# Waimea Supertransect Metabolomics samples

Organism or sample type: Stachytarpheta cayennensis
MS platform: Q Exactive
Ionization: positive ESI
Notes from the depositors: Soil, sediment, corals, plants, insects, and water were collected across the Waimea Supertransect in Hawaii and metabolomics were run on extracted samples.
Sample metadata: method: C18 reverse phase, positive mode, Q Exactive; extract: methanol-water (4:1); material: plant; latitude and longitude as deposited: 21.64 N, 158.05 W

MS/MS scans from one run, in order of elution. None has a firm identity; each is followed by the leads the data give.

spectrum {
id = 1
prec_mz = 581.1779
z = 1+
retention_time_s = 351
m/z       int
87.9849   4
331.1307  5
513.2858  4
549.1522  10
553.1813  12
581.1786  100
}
Tentative composition C32H30NaO9+. This ion alone may not settle the call.

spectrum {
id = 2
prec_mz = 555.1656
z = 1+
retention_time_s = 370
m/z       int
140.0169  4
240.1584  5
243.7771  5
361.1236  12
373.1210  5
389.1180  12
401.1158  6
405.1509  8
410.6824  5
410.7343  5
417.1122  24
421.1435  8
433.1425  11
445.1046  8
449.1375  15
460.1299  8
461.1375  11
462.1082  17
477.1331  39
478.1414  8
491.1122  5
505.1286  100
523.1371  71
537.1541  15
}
Likely formula C32H26O9 ([M+H]+, ion C32H27O9+). Confidence 0.76.
Peak assignments: 537.1541: C32H25O8+ (H2O lost); 505.1286: C31H21O7+ (CH6O2 lost); 491.1122: C30H19O7+ (C2H8O2 lost); 477.1331: C30H21O6+ (C2H6O3 lost); 421.1435: C28H21O4+ (C4H6O5 lost); 417.1122: C28H17O4+ (C4H10O5 lost); 389.1180: C27H17O3+ (C5H10O6 lost); 361.1236: C26H17O2+ (C6H10O7 lost)

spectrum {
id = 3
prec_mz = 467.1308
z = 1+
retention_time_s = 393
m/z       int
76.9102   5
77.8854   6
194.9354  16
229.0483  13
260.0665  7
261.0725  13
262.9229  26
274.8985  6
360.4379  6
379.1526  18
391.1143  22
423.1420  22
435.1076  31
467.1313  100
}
Likely formula C23H24O9 ([M+Na]+, ion C23H24NaO9+).

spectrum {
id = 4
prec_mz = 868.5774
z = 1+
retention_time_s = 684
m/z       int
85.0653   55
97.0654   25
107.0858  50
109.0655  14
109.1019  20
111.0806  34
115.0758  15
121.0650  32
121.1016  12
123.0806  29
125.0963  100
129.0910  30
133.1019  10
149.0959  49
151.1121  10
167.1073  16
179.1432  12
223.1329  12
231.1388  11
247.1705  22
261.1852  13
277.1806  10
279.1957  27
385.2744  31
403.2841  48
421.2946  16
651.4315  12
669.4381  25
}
Likely formula C47H78O13 ([M+NH4]+, ion C47H82NO13+). Confidence 0.74.
Structure candidates for C47H78O13 [M+NH4]+, most likely first: Lenoremycin, COC1CCC(OC2CC(C(C)C=C(C)C(=O)C(C)CC(C)C(=O)O)OC3(CCC(C)(C4CCC(C)C5(OC(C6OC(O)(CO)C(C)CC6C)CC5C)O4)O3)C2C)OC1C 19%; COC1CC(OC2CC(C3(C)CCC4(CC(O)C(C)C(C(C)C=C(C)C(=O)C(C)CC(C)C(=O)O)O4)O3)OC3(OC(C4OC(C)(O)C(C)CC4C)CC3C)C2C)COC1C 10%; COC1CCC(OC2CC(C(C)C=C(C)C(=O)C(C)CC(C)C(=O)O)OC3(COC(C)(C4CCC(C)C5(OC(C6OC(O)(CO)C(C)CC6C)CC5C)O4)C3)C2C)OC1C 7%; COC1CCC(OC2CC(C3(C)CCC4(CC(O)C(C)C(C(C)C=C(C)C(=O)C(C)CC(C)C=O)O4)O3)OC3(OC(C4OC(O)(CO)C(C)CC4C)CC3C)C2C)OC1C 6%; COC1CCC(OC2CC3(CC(O)C(C)C(C(C)C=C(C)C(=O)C(C)CC(C)C=O)O3)OC2(C)C2CCC(C)C3(OC(C4OC(O)(CO)C(C)CC4C)CC3C)O2)OC1C 6%; something else 52%
Peak assignments: 651.4315: C33H63O12+; 421.2946: C25H41O5+; 403.2841: C25H39O4+; 385.2744: C25H37O3+; 279.1957: C17H27O3+; 277.1806: C17H25O3+; 261.1852: C17H25O2+; 247.1705: C16H23O2+; 231.1388: C15H19O2+; 223.1329: C13H19O3+; 179.1432: C12H19O+; 167.1073: C10H15O2+; 151.1121: C10H15O+; 149.0959: C10H13O+; 133.1019: C10H13+; 129.0910: C7H13O2+; 125.0963: C8H13O+; 123.0806: C8H11O+; 121.1016: C9H13+; 121.0650: C8H9O+; 115.0758: C6H11O2+; 111.0806: C7H11O+; 109.1019: C8H13+; 109.0655: C7H9O+; 107.0858: C8H11+; 97.0654: C6H9O+; 85.0653: C5H9O+
